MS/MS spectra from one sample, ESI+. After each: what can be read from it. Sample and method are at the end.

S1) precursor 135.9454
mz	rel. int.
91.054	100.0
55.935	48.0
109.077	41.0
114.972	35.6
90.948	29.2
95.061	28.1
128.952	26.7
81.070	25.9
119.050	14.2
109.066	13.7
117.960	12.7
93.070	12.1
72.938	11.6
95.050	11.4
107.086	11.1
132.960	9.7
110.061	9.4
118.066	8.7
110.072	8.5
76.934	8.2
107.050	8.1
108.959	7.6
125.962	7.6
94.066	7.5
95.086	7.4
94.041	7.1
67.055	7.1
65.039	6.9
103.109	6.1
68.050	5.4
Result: Reads as inorganic or metal-containing ion. A better scan would help confirm this. Eluted at 0.2 min.

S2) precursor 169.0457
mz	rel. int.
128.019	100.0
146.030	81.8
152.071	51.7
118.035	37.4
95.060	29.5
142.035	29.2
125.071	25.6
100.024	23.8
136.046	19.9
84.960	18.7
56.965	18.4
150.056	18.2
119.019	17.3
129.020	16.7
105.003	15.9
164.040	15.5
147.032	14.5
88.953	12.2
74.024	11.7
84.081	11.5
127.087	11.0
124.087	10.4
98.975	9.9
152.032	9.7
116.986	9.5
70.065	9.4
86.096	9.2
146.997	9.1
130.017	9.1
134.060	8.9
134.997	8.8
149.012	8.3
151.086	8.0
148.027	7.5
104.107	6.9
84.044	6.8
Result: Precursor loses HCN to 142.035. No formula scored well. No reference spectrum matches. Eluted at 0.4 min.

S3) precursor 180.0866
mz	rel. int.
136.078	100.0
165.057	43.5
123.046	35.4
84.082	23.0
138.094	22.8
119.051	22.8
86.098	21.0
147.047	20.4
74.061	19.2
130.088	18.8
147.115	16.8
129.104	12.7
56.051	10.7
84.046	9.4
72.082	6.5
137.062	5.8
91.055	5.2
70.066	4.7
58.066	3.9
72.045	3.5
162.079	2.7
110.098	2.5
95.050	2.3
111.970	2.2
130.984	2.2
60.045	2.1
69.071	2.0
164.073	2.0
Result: Tentative composition C6H14NO5+. This spectrum alone may not be enough to confirm it. Much of the strong signal is not assigned to this ion. Eluted at 0.7 min.

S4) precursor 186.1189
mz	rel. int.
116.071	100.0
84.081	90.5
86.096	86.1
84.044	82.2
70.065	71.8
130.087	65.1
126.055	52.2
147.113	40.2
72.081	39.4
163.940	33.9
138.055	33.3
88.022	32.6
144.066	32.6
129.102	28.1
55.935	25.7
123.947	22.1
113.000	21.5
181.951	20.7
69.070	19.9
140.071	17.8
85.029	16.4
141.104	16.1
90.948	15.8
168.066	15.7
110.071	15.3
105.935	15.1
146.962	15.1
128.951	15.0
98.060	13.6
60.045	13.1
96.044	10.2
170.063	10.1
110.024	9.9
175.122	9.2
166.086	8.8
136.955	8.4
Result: No formula scored well. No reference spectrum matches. Eluted at 0.8 min.

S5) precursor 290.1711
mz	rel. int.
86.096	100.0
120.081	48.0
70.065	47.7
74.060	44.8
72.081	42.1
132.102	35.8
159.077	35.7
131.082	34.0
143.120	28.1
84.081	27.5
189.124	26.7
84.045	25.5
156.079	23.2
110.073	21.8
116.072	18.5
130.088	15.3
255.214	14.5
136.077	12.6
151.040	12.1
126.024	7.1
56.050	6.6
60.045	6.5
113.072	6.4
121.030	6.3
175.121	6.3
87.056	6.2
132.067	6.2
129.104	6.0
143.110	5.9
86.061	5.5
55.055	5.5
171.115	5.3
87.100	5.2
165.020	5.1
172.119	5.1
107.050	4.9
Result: Likely formula C12H23N3O5 ([M+H]+, ion C12H24N3O5+). A better scan would help confirm this. Eluted at 1.3 min.
Chance of each structure for C12H23N3O5 [M+H]+: Gly-Thr-Ile, CCC(C)C(NC(=O)C(NC(=O)CN)C(C)O)C(=O)O (7%) | Ser-Ala-Ile, CCC(C)C(NC(=O)C(C)NC(=O)C(N)CO)C(=O)O (4%) | Gly-Ile-Thr, CCC(C)C(NC(=O)CN)C(=O)NC(C(=O)O)C(C)O (3%) | something else (86%)
Peak assignments: m/z 189.124 C8H17N2O3+ | m/z 159.077 C6H11N2O3+ | m/z 132.102 C6H14NO2+ | m/z 131.082 C5H11N2O2+ | m/z 120.081 C8H10N+ | m/z 113.072 C5H9N2O+ | m/z 87.056 C3H7N2O+ | m/z 86.096 C5H12N+ | m/z 86.061 C4H8NO+ | m/z 84.081 C5H10N+ | m/z 84.045 C4H6NO+ | m/z 74.060 C3H8NO+ | m/z 72.081 C4H10N+ | m/z 70.065 C4H8N+ | m/z 60.045 C2H6NO+ | m/z 56.050 C3H6N+ | m/z 55.055 C4H7+

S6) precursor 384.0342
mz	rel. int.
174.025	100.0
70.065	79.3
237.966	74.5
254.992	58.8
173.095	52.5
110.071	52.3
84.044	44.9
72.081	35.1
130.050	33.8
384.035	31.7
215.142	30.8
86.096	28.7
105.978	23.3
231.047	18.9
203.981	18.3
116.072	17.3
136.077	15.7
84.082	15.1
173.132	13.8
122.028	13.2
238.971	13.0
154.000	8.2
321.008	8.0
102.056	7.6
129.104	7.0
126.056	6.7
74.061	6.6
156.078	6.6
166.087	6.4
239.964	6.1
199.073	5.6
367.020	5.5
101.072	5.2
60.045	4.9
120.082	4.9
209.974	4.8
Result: Tentative composition C11H18N3O6S3+. Eluted at 1.3 min.
Chance of each structure for C11H19N3O7S3 [M+H-H2O]+: NC(CCC(=O)NC(CSSSCC(N)C(=O)O)C(=O)O)C(=O)O (in silico) (9%) | NC(CSSSCC(N)C(=O)NC(CCC(=O)O)C(=O)O)C(=O)O (in silico) (8%) | something else (83%)
Peak assignments: m/z 384.035 precursor | m/z 254.992 C6H11N2O3S3+ | m/z 239.964 C5H6NO6S2+ | m/z 237.966 C6H8NO3S3+ | m/z 231.047 C5H15N2O4S2+ | m/z 174.025 C9H6N2S+• | m/z 173.095 C10H11N3+• | m/z 130.050 C5H8NO3+ | m/z 120.082 C8H10N+ | m/z 110.071 C5H8N3+ | m/z 102.056 C4H8NO2+ | m/z 101.072 C4H9N2O+ | m/z 86.096 C5H12N+ | m/z 84.082 C5H10N+ | m/z 84.044 C4H6NO+ | m/z 74.061 C3H8NO+ | m/z 72.081 C4H10N+ | m/z 70.065 C4H8N+ | m/z 60.045 C2H6NO+

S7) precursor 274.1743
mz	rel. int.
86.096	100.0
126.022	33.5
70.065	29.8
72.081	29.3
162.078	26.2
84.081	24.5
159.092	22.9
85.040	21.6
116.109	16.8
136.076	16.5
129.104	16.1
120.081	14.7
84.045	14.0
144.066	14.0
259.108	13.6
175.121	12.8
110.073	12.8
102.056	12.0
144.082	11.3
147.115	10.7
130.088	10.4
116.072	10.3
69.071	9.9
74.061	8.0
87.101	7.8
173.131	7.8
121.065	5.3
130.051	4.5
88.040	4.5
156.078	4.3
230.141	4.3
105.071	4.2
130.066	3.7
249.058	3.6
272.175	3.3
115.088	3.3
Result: Low-mass fragments fit 86.096 C5H12N+, 85.040 C3H5N2O+, 84.081 C5H10N+, 74.061 C3H8NO+, 72.081 C4H10N+, 70.065 C4H8N+, 69.071 C5H9+. Possible markers: 86.096 (leucine or isoleucine immonium), 84.081 (lysine or pipecolate immonium), 70.065 (proline immonium). No formula scored well. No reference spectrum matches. Eluted at 1.5 min.

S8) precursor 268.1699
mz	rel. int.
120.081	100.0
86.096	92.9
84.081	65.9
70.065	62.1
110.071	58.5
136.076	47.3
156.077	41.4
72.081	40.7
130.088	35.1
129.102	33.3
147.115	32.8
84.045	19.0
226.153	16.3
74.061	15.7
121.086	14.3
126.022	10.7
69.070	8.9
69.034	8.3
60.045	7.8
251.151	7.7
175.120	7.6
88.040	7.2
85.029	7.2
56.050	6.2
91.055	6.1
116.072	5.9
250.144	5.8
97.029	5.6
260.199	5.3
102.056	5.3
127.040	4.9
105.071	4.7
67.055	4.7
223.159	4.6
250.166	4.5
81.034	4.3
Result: Ranked ion formulas (unconfirmed): C18H22NO+ (score 0.74, explains 59%). If C18H22NO+: peaks explained: 136.076 C8H10NO+, 120.081 C8H10N+, 105.071 C8H9+, 91.055 C7H7+, 86.096 C5H12N+, 84.081 C5H10N+, 84.045 C4H6NO+, 81.034 C5H5O+, 74.061 C3H8NO+, 72.081 C4H10N+, 70.065 C4H8N+, 69.070 C5H9+, 69.034 C4H5O+, 67.055 C5H7+, 60.045 C2H6NO+, 56.050 C3H6N+. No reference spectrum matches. Eluted at 1.5 min.

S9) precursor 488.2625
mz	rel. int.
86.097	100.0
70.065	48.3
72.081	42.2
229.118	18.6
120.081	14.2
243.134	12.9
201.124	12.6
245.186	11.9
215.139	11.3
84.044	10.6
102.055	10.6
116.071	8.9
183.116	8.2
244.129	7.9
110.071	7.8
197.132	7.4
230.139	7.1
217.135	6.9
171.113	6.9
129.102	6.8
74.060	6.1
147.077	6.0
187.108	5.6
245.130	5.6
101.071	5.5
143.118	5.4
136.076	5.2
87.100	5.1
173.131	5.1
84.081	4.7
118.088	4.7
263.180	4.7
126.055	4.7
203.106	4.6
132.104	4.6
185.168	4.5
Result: Low-mass fragments fit 147.077 C5H11N2O3+, 143.118 C7H15N2O+, 136.076 C8H10NO+, 129.102 C6H13N2O+, 120.081 C8H10N+, 116.071 C5H10NO2+, 102.055 C4H8NO2+, 101.071 C4H9N2O+, 86.097 C5H12N+, 84.044 C4H6NO+, 74.060 C3H8NO+, 72.081 C4H10N+, 70.065 C4H8N+. Possible markers: 86.097 (leucine or isoleucine immonium), 70.065 (proline immonium). No formula scored well. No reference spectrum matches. Eluted at 1.8 min.

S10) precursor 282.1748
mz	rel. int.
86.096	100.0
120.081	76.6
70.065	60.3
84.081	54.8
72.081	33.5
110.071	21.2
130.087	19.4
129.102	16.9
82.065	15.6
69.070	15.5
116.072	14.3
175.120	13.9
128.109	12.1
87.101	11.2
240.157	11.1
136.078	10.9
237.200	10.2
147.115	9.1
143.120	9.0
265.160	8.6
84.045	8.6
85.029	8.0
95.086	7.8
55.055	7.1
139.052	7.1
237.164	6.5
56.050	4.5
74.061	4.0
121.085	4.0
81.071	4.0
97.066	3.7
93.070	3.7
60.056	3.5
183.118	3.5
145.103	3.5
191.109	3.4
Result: Low-mass fragments fit 120.081 C8H10N+, 95.086 C7H11+, 86.096 C5H12N+, 84.081 C5H10N+, 82.065 C5H8N+, 72.081 C4H10N+, 70.065 C4H8N+, 69.070 C5H9+, 55.055 C4H7+. Possible markers: 120.081 (phenylalanine immonium), 86.096 (leucine or isoleucine immonium), 84.081 (lysine or pipecolate immonium). No formula scored well. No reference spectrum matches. Eluted at 2.3 min.

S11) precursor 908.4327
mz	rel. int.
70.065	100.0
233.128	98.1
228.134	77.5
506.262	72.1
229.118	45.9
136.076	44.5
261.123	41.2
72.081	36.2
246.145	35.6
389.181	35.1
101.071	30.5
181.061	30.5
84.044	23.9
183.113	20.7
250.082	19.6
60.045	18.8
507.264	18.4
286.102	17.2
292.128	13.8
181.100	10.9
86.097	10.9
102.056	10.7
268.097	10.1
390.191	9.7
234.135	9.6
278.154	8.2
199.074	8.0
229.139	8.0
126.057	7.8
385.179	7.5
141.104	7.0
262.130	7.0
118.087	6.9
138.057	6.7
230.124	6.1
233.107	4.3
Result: Tentative composition C40H62N9O15+. Eluted at 2.3 min.
Peak assignments: m/z 278.154 C19H20NO+ | m/z 268.097 C16H14NO3+ | m/z 262.130 C12H16N5O2+ | m/z 261.123 C14H17N2O3+ | m/z 250.082 C11H12N3O4+ | m/z 234.135 C11H16N5O+ | m/z 233.128 C13H17N2O2+ | m/z 233.107 C16H13N2+ | m/z 229.118 C10H17N2O4+ | m/z 228.134 C10H18N3O3+ | m/z 183.113 C9H15N2O2+ | m/z 181.061 C8H9N2O3+ | m/z 136.076 C8H10NO+ | m/z 101.071 C4H9N2O+ | m/z 86.097 C5H12N+ | m/z 84.044 C4H6NO+ | m/z 72.081 C4H10N+ | m/z 70.065 C4H8N+ | m/z 60.045 C2H6NO+

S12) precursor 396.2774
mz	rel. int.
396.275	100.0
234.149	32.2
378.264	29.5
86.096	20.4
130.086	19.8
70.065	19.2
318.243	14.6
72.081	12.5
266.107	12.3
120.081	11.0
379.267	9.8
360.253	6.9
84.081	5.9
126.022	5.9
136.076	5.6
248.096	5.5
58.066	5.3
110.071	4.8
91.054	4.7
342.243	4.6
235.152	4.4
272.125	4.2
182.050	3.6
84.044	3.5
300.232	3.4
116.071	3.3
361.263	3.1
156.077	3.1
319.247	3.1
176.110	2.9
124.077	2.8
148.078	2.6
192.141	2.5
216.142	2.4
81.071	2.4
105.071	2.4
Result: Low-mass fragments fit 130.086 C6H12NO2+, 120.081 C8H10N+, 116.071 C5H10NO2+, 91.054 C7H7+, 86.096 C5H12N+, 84.081 C5H10N+, 84.044 C4H6NO+, 81.071 C6H9+, 72.081 C4H10N+, 70.065 C4H8N+, 58.066 C3H8N+. Possible markers: 120.081 (phenylalanine immonium), 86.096 (leucine or isoleucine immonium), 84.081 (lysine or pipecolate immonium). No formula scored well. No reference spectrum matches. Eluted at 2.7 min.

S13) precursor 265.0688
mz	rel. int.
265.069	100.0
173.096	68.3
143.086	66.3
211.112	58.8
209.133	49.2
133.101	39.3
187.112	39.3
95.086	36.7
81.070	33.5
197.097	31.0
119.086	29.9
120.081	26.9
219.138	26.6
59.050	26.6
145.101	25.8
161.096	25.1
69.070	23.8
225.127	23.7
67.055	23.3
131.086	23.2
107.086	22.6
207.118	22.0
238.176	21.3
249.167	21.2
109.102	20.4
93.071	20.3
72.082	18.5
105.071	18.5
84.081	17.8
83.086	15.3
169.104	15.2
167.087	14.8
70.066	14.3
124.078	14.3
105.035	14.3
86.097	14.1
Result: The ion is C12H10N4NaO2+. Another ion of the same compound would help confirm this. Much of the strong signal is not assigned to this ion. Eluted at 2.8 min.

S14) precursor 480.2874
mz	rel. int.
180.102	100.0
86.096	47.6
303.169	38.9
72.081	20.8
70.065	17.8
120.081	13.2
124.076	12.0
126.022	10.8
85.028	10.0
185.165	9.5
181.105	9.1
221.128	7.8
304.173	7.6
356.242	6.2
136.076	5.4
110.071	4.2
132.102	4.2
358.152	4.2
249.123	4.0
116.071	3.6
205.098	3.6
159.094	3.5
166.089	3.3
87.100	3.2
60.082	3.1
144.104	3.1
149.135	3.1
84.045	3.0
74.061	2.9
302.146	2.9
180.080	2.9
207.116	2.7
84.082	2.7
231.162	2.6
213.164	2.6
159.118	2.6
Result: Low-mass fragments fit 120.081 C8H10N+, 86.096 C5H12N+, 85.028 C4H5O2+, 72.081 C4H10N+, 70.065 C4H8N+. Possible markers: 86.096 (leucine or isoleucine immonium), 70.065 (proline immonium). No formula scored well. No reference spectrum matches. Eluted at 2.8 min.

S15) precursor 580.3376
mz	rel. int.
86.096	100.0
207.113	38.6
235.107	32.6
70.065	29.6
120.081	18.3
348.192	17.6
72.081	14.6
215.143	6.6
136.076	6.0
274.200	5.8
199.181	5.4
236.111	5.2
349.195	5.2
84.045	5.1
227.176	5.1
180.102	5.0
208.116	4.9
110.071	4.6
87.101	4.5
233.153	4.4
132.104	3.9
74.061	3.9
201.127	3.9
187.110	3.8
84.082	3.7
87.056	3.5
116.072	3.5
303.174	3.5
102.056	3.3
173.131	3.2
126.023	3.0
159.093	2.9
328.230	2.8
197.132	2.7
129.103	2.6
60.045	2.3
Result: Likely formula C28H45N5O8 ([M+H]+, ion C28H46N5O8+). A better scan would help confirm this. Eluted at 2.8 min.
Peak assignments: m/z 348.192 C18H26N3O4+ | m/z 274.200 C14H28NO4+ | m/z 235.107 C12H15N2O3+ | m/z 227.176 C12H23N2O2+ | m/z 215.143 C15H19O+ | m/z 207.113 C11H15N2O2+ | m/z 199.181 C11H23N2O+ | m/z 180.102 C10H14NO2+ | m/z 136.076 C8H10NO+ | m/z 120.081 C8H10N+ | m/z 110.071 C5H8N3+ | m/z 86.096 C5H12N+ | m/z 84.045 C4H6NO+ | m/z 72.081 C4H10N+ | m/z 70.065 C4H8N+

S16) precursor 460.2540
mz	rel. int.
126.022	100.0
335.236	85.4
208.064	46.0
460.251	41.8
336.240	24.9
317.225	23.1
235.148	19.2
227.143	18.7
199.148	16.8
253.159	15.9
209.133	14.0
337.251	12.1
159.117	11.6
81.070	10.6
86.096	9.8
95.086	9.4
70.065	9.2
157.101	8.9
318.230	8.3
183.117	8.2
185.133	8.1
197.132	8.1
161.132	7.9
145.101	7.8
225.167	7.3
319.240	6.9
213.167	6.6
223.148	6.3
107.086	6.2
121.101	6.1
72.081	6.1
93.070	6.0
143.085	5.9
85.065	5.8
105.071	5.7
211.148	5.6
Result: Tentative composition C26H38NO4S+. May be an in-source fragment. Eluted at 3.0 min.
Peak assignments: m/z 460.251 precursor | m/z 337.251 C24H33O+ | m/z 335.236 C24H31O+ | m/z 319.240 C24H31+ | m/z 317.225 C24H29+ | m/z 253.159 C18H21O+ | m/z 235.148 C18H19+ | m/z 227.143 C16H19O+ | m/z 225.167 C14H25S+ | m/z 223.148 C17H19+ | m/z 213.167 C13H25S+ | m/z 211.148 C16H19+ | m/z 209.133 C16H17+ | m/z 208.064 C7H14NO4S+ | m/z 199.148 C15H19+ | m/z 197.132 C15H17+ | m/z 185.133 C14H17+ | m/z 183.117 C14H15+ | m/z 161.132 C12H17+ | m/z 159.117 C12H15+ | m/z 157.101 C12H13+ | m/z 145.101 C11H13+ | m/z 143.085 C11H11+ | m/z 126.022 C2H8NO3S+ | m/z 121.101 C9H13+ | m/z 107.086 C8H11+ | m/z 95.086 C7H11+ | m/z 93.070 C7H9+ | m/z 86.096 C5H12N+ | m/z 85.065 C5H9O+ | m/z 81.070 C6H9+ | m/z 72.081 C4H10N+ | m/z 70.065 C4H8N+

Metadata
Sample origin: Mus musculus
Acquired on: Q-Exactive
Preparation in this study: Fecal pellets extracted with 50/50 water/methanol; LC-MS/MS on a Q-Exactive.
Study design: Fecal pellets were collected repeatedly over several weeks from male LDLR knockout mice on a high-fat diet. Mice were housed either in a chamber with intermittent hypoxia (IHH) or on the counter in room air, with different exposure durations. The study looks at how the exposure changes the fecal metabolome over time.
This injection: genotype: LDLR knockout; setting: On counter; treatment: room air control; latitude and longitude as deposited: 32.84 N, 117.26 W; dose: 6 weeks; material: feces; cage: 8; extract: 50/50 water/methanol; time: collection 12; medium: high-fat diet
Project: Mouse Fecal Metabolites
